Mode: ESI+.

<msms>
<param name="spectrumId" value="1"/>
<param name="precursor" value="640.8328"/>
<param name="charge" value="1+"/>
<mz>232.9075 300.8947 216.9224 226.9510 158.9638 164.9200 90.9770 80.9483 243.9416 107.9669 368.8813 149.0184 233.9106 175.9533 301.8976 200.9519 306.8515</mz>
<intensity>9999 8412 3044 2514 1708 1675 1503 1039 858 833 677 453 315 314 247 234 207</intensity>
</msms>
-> Likely inorganic or metal-containing ion. Estimated probability 0.80. It comes off at 0.6 min.

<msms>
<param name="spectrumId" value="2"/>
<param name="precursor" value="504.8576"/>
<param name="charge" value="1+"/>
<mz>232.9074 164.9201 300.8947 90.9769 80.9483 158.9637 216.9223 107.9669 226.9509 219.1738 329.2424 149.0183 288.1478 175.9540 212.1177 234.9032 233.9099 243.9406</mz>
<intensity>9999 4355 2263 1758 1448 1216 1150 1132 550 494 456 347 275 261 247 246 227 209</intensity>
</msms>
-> Likely inorganic or metal-containing ion. Estimated probability 0.80. It comes off at 0.6 min.

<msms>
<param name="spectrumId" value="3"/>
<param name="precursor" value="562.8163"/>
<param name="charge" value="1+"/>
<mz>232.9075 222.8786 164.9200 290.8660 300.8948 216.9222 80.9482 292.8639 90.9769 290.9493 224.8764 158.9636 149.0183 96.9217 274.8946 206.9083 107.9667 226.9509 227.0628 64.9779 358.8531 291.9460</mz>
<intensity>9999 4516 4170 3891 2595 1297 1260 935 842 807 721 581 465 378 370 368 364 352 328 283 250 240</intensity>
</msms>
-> Likely inorganic or metal-containing ion. Estimated probability 0.80. It comes off at 0.6 min.

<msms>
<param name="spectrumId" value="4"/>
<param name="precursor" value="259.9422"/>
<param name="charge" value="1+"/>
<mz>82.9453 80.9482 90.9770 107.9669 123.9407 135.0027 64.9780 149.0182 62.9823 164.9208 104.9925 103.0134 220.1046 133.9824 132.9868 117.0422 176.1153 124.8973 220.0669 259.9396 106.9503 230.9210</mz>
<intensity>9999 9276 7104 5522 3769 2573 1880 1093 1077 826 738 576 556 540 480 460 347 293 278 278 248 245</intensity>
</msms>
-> Likely inorganic or metal-containing ion. Estimated probability 0.65. It comes off at 0.7 min.

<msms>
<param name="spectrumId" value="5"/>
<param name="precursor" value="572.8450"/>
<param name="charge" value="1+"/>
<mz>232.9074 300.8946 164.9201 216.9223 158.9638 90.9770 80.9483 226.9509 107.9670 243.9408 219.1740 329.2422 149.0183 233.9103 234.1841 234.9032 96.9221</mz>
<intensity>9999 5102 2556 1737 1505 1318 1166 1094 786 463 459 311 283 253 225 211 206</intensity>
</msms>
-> Likely inorganic or metal-containing ion. Estimated probability 0.80. It comes off at 0.6 min.

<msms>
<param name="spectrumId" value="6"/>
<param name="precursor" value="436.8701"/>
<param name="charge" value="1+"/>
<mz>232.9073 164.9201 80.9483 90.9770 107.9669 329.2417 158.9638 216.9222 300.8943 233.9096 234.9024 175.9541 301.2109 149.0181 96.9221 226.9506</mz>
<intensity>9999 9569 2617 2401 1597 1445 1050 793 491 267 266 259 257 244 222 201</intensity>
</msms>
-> Likely inorganic or metal-containing ion. Estimated probability 0.80. It comes off at 0.6 min.

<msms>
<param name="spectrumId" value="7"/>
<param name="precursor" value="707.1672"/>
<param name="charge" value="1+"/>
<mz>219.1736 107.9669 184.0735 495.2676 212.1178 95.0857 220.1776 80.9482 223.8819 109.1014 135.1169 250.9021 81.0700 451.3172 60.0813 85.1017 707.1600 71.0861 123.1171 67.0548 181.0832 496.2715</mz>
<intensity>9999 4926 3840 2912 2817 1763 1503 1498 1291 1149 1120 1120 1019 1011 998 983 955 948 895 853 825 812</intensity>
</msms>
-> Fragments with one fitting formula: 135.1169 C10H15+, 123.1171 C9H15+, 109.1014 C8H13+, 95.0857 C7H11+, 85.1017 C6H13+, 81.0700 C6H9+, 71.0861 C5H11+, 67.0548 C5H7+. No confident formula. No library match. It comes off at 0.5 min.

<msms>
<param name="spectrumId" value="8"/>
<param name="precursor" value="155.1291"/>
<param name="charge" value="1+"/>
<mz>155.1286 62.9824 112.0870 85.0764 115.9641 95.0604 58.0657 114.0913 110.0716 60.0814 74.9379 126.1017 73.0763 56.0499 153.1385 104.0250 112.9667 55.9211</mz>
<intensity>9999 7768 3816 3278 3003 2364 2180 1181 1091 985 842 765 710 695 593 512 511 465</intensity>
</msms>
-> Ion C7H15N4+, likely [M+H]+ of C7H14N4; structure open. Estimated probability 0.88. It comes off at 0.7 min.
Peak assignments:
- 56.0499 = C3H6N+ (loss of C4H9N3)
- 58.0657 = C3H8N+ (loss of C4H7N3)
- 60.0814 = C3H10N+ (loss of C4H5N3)
- 73.0763 = C3H9N2+ (loss of C4H6N2)
- 85.0764 = C4H9N2+ (loss of C3H6N2)
- 95.0604 = C5H7N2+ (loss of C2H8N2)
- 110.0716 = C5H8N3+ (loss of C2H7N)
- 112.0870 = C5H10N3+ (loss of C2H5N)
- 126.1017 = C6H12N3+ (loss of CH3N)
- 155.1286 = C7H15N4+ (precursor)
Possible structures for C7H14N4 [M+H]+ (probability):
- 1,3,5-triazatricyclo[3.3.1.13,7]decan-7-amine, NC12CN3CN(CN(C3)C1)C2: 0.13
- CN1CCN2N=C(N)CC2C1: 0.10
- CN1C=CNC2NCCNC21 (in silico): 0.04
- something else: 0.73

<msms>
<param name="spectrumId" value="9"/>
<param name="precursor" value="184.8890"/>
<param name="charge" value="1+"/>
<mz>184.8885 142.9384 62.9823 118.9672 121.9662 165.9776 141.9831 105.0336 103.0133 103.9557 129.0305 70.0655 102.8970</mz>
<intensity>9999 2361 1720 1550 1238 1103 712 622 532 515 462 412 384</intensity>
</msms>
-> Likely inorganic or metal-containing ion. Estimated probability 0.65. It comes off at 0.6 min.

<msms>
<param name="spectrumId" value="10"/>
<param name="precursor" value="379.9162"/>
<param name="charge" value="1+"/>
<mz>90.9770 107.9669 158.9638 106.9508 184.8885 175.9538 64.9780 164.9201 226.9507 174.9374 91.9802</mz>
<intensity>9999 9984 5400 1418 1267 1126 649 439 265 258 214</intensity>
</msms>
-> Likely inorganic or metal-containing ion. Estimated probability 0.80. It comes off at 0.7 min.

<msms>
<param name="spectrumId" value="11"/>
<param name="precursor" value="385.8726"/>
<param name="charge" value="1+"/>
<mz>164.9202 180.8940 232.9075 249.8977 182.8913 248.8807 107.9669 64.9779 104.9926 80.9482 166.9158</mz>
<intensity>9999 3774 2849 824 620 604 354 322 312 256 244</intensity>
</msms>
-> Likely inorganic or metal-containing ion. Estimated probability 0.80. It comes off at 0.7 min.

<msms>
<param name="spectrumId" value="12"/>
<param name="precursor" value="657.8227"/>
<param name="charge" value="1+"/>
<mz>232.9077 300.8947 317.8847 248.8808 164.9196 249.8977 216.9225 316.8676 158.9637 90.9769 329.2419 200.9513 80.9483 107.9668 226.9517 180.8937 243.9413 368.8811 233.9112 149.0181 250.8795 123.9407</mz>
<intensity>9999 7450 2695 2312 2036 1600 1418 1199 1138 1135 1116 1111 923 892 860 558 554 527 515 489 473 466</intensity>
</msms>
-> Likely inorganic or metal-containing ion. Estimated probability 0.65. It comes off at 0.7 min.

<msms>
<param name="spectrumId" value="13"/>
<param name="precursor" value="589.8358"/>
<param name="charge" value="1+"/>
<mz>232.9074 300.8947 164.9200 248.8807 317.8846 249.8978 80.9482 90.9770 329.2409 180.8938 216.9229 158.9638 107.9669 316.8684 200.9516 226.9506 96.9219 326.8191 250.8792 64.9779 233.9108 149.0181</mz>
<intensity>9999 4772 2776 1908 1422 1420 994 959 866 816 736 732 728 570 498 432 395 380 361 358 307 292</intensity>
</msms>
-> Likely inorganic or metal-containing ion. Estimated probability 0.65. It comes off at 0.7 min.

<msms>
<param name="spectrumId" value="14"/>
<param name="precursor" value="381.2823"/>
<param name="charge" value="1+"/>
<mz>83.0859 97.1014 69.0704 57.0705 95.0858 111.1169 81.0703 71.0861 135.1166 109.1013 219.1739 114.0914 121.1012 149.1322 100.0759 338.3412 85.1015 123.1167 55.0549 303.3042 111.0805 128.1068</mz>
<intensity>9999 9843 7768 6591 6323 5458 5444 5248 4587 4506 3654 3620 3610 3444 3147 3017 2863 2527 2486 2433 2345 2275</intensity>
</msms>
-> Fragments with one fitting formula: 149.1322 C11H17+, 135.1166 C10H15+, 128.1068 C7H14NO+, 123.1167 C9H15+, 121.1012 C9H13+, 114.0914 C6H12NO+, 111.1169 C8H15+, 111.0805 C7H11O+, 109.1013 C8H13+, 100.0759 C5H10NO+, 97.1014 C7H13+, 95.0858 C7H11+, 85.1015 C6H13+, 83.0859 C6H11+, 81.0703 C6H9+, 71.0861 C5H11+, 69.0704 C5H9+. No confident formula. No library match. It comes off at 0.5 min.

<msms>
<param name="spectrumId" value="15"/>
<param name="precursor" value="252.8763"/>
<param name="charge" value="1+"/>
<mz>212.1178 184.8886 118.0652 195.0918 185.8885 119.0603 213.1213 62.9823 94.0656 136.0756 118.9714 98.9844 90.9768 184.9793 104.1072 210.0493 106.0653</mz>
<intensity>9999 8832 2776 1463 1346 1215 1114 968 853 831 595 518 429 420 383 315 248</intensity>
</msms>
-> No confident formula. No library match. It comes off at 0.6 min.

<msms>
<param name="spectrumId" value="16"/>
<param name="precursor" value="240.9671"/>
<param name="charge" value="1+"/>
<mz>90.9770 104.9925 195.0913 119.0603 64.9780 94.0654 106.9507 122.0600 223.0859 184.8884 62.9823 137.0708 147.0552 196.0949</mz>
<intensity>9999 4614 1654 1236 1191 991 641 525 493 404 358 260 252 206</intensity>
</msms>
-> Reads as salt cluster ion (C4H5O6Na4+). Estimated probability 0.97. It comes off at 0.6 min.

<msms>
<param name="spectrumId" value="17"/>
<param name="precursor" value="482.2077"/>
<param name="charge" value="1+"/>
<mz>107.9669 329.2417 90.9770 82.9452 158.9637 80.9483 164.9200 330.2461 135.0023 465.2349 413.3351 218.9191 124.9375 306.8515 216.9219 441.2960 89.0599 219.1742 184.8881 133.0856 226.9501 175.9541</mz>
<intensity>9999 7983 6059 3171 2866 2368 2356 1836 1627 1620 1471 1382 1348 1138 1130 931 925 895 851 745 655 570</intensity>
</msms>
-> Fragments with one fitting formula: 133.0856 C6H13O3+, 89.0599 C4H9O2+. No confident formula. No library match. It comes off at 0.6 min.

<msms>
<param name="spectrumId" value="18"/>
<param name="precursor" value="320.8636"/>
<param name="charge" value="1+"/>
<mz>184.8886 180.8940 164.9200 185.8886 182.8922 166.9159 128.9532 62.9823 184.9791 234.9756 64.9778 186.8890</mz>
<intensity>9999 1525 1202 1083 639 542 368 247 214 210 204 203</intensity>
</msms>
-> Likely inorganic or metal-containing ion. Estimated probability 0.80. It comes off at 0.7 min.

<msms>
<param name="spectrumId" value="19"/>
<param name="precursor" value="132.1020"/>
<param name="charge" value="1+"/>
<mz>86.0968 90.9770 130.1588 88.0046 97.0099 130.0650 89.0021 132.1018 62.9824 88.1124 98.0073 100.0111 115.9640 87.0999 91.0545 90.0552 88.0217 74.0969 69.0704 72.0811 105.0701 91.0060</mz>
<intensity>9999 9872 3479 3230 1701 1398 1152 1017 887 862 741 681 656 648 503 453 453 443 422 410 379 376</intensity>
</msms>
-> Ion formula C6H14NO2+; adduct and structure open. Much of the strong signal is not assigned to this ion. It comes off at 0.6 min.

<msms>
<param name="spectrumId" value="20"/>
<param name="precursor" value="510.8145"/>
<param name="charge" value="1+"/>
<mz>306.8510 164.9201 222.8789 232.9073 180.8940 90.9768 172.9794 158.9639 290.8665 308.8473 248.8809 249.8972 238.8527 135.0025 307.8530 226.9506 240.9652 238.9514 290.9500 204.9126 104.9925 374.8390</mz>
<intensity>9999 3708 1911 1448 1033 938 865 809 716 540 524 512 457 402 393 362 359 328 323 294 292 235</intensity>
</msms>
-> Likely inorganic or metal-containing ion. Estimated probability 0.65. It comes off at 0.7 min.

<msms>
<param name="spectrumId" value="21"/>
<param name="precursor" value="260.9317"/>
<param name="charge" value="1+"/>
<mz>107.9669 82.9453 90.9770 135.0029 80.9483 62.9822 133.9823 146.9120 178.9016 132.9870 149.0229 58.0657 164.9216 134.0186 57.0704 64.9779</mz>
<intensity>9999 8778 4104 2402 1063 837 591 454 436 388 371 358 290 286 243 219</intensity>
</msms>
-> Likely inorganic or metal-containing ion. Estimated probability 0.65. It comes off at 0.6 min.

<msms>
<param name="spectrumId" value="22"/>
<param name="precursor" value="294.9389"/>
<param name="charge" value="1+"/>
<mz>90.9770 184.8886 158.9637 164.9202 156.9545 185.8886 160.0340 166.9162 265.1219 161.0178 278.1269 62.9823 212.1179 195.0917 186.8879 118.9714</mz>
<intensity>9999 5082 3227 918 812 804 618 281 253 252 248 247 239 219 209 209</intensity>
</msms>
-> Likely inorganic or metal-containing ion. Estimated probability 0.80. It comes off at 0.6 min.

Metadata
Species: Nelumbo nucifera
Mass spectrometer: Q Exactive
Study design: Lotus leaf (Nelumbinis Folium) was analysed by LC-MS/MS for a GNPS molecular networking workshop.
Method: Q Exactive
Material: leaf
Data set: Workshop molecular network
Tags: Lotus leaf (Nelumbinis Folium), GNPS
